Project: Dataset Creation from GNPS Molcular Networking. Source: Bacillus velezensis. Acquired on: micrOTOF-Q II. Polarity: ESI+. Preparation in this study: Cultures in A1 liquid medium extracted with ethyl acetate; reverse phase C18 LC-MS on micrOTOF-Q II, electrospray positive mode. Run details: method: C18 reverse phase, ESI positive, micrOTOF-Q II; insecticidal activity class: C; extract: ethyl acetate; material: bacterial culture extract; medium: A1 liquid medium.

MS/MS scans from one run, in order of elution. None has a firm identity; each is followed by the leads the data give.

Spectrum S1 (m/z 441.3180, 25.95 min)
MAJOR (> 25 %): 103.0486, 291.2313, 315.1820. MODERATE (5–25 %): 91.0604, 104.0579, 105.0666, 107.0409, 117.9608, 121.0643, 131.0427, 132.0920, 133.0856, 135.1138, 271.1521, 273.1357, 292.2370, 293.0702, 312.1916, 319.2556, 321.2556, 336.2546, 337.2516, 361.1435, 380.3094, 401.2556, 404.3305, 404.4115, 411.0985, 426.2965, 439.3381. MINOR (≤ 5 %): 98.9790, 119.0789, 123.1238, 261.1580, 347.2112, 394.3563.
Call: Ion formula probably C25H45O6+. This ion alone may not settle the call. (p = 0.52).
Annotated peaks: 121.0643 C8H9O+; 271.1521 C14H23O5+; 291.2313 C19H31O2+; 315.1820 C16H27O6+; 321.2556 C24H33+; 337.2516 C24H33O+

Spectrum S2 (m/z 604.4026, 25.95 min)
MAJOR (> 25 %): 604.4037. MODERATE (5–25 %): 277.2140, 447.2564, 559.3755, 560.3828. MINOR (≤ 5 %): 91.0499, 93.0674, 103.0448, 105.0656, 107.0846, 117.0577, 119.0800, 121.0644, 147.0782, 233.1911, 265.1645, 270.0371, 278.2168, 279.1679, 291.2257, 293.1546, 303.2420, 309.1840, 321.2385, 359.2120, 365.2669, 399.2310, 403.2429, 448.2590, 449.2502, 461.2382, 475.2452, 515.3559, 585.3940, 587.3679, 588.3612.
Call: Mass differences fit NH3 to 587.3679, CH3NO to 559.3755.

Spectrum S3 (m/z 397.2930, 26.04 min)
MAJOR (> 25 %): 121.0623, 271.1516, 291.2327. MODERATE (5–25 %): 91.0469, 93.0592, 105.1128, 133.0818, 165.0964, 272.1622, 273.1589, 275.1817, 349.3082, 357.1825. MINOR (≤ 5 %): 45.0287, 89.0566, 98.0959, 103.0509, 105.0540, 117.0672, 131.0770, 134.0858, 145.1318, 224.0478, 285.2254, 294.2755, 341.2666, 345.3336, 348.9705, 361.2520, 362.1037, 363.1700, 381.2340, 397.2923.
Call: Ion formula probably C23H41O5+. This ion alone may not settle the call. (p = 0.76).
Annotated peaks: 121.0623 C8H9O+; 271.1516 C14H23O5+; 275.1817 C14H27O5+; 291.2327 C19H31O2+; 397.2923 precursor

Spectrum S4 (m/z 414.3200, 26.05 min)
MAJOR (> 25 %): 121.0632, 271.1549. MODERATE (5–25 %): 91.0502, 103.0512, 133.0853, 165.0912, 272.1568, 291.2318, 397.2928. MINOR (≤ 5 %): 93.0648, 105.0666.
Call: [M+NH4]+ of C23H40O5; a weak lead is CCCCCCC(C)(C)c1ccc(OCCOCCOCCOCCO)cc1 or something close to it. (p = 0.51).
Ranked candidates for C23H40O5 [M+NH4]+: CCCCCCC(C)(C)c1ccc(OCCOCCOCCOCCO)cc1 0.41; other 0.59
Annotated peaks: 121.0632 C8H9O+; 165.0912 C10H13O2+; 271.1549 C14H23O5+; 397.2928 C23H41O5+ (loss of NH3)

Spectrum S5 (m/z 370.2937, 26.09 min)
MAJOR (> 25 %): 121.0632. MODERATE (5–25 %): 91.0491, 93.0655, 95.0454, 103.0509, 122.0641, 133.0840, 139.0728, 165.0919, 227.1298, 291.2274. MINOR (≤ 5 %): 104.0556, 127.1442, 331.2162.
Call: C21H40NO4+; most likely C21H36O4 as [M+NH4]+. No structure assigned. (p = 0.83).
Ranked candidates for C21H36O4 [M+NH4]+: CCCCCCC(C)(C)c1ccc(OCCOCCOCCO)cc1 0.16; other 0.84
Annotated peaks: 121.0632 C8H9O+; 165.0919 C10H13O2+; 291.2274 C19H31O2+ (loss of C2H9NO2)

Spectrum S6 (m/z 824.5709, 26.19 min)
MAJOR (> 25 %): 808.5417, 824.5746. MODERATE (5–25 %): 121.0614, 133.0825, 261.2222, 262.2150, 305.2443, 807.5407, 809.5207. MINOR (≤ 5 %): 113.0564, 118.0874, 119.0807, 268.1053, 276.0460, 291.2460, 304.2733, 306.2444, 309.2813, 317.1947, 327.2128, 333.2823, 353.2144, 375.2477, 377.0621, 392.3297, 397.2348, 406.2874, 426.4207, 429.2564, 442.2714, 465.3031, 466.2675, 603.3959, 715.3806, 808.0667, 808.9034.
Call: Mass differences fit NH3 to 807.5407. Fragments with one fitting formula: 118.0874 C5H12NO2+.

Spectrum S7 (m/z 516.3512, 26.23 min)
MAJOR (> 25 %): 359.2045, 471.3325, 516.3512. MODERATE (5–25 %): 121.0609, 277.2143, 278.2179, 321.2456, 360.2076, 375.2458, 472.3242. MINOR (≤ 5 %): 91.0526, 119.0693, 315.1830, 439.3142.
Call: Ion formula probably C27H50NO8+. (p = 0.69).
Ranked candidates for C27H46O8 [M+NH4]+: CC(C)(C)CC(C)(C)c1ccc(OCCOCCOCCOCCOCCOCCOC=O)cc1 (in silico) 0.17; other 0.83
Annotated peaks: 277.2143 C18H29O2+; 359.2045 C18H31O7+; 471.3325 C26H47O7+ (loss of CH3NO); 472.3242 C25H46NO7+ (loss of C2H4O); 516.3512 precursor

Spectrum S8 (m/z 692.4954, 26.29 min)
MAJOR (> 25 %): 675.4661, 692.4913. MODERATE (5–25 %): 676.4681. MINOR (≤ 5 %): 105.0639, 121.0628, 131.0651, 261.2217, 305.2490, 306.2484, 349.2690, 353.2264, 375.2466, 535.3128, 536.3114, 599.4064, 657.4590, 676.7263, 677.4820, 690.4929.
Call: C36H70NO11+; most likely C36H66O11 as [M+NH4]+. No structure assigned. (p = 0.75).
Ranked candidates for C36H66O11 [M+NH4]+: CCCCCCCCCCc1ccc(OCCOCCOCCOCCOCCOCCOCCOCCOCCOCCO)cc1 (in silico) 0.15; other 0.85
Annotated peaks: 121.0628 C8H9O+; 261.2217 C18H29O+; 305.2490 C20H33O2+; 349.2690 C22H37O3+; 535.3128 C26H47O11+; 675.4661 C36H67O11+ (loss of NH3); 692.4913 precursor

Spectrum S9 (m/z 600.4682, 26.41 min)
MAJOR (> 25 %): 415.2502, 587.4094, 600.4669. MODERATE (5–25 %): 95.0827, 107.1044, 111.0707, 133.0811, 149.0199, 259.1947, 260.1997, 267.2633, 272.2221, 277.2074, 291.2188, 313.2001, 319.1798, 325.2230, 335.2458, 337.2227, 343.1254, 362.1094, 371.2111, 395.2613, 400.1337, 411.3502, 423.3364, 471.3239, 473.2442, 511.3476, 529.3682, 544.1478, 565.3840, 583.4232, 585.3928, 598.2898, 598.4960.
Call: Composition C30H66NO10+; not identified further. A better scan would help confirm this.

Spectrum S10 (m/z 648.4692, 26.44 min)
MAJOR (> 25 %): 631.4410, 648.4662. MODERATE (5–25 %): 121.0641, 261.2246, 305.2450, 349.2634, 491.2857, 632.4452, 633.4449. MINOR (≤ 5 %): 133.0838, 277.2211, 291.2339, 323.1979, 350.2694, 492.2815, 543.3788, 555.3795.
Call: C34H66NO10+; most likely C34H62O10 as [M+NH4]+. No structure assigned. (p = 0.81).
Ranked candidates for C34H62O10 [M+NH4]+: CCCCCCCCCCc1ccc(OCCOCCOCCOCCOCCOCCOCCOCCOCCO)cc1 (in silico) 0.16; CCC(C)(C)c1ccc(OCCOCCOCCOCCOCCOCCOCCOCCOCCO)c(C(C)(C)CC)c1 0.07; other 0.77
Annotated peaks: 121.0641 C8H9O+; 291.2339 C19H31O2+; 305.2450 C20H33O2+; 491.2857 C24H43O10+; 492.2815 C23H42NO10+; 631.4410 C34H63O10+ (loss of NH3); 648.4662 precursor

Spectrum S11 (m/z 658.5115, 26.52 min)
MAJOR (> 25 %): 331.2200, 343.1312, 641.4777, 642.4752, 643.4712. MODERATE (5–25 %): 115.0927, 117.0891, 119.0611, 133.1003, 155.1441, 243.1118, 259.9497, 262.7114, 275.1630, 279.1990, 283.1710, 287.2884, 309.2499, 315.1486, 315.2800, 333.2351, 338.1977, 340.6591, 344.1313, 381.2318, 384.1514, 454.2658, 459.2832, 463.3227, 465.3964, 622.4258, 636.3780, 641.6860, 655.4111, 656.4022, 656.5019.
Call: Ion formula probably C33H72NO11+. A better scan would help confirm this.

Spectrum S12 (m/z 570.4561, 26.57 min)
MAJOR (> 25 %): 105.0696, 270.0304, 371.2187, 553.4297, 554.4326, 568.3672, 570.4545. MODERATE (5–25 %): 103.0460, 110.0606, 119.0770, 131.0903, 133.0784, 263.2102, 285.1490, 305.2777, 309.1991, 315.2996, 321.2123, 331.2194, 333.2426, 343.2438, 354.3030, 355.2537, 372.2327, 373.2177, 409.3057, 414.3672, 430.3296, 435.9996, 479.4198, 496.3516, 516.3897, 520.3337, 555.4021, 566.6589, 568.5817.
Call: Ion formula probably C29H64NO9+. A better scan would help confirm this.

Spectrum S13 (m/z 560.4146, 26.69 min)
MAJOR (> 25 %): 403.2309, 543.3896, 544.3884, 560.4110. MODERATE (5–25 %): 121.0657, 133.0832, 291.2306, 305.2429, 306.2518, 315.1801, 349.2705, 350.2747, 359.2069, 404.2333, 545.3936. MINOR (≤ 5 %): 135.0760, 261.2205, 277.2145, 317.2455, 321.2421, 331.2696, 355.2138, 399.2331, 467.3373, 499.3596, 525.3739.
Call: C30H58NO8+; most likely C30H54O8 as [M+NH4]+. No structure assigned. (p = 0.78).
Annotated peaks: 121.0657 C8H9O+; 291.2306 C19H31O2+; 305.2429 C20H33O2+; 315.1801 C16H27O6+; 359.2069 C18H31O7+; 403.2309 C20H35O8+; 543.3896 C30H55O8+ (loss of NH3); 560.4110 precursor

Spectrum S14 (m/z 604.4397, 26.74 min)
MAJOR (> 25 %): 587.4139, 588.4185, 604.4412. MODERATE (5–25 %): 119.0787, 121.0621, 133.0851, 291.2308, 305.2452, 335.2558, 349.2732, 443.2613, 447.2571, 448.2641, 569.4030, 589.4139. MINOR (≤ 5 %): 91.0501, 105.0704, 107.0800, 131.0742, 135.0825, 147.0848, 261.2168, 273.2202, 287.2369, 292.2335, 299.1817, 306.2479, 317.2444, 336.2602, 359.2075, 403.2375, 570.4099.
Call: C32H62NO9+; most likely C32H58O9 as [M+NH4]+. No structure assigned. (p = 0.89).
Annotated peaks: 291.2308 C19H31O2+; 305.2452 C20H33O2+; 317.2444 C21H33O2+; 447.2571 C22H39O9+; 569.4030 C32H57O8+ (loss of H2O + NH3); 587.4139 C32H59O9+ (loss of NH3); 604.4412 precursor

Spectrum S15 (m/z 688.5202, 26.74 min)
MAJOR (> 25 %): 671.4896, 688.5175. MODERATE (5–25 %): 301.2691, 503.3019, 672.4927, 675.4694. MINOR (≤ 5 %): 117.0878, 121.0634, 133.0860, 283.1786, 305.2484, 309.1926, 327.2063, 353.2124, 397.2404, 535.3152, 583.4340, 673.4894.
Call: Ion formula probably C34H74NO12+. (p = 0.80).
Annotated peaks: 133.0860 C6H13O3+; 301.2691 C18H37O3+; 305.2484 C20H33O2+; 327.2063 C25H27+; 503.3019 C22H47O12+; 671.4896 C34H71O12+ (loss of NH3); 688.5175 precursor

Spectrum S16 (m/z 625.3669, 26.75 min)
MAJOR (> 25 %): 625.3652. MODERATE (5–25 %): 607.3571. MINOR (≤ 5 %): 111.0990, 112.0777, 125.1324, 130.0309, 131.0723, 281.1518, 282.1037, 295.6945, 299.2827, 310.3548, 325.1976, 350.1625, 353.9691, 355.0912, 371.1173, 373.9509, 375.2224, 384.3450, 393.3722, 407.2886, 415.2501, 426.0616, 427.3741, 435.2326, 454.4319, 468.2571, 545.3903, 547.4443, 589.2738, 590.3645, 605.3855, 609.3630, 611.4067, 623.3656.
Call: Ion formula probably C32H58KO9+. This ion alone may not settle the call.
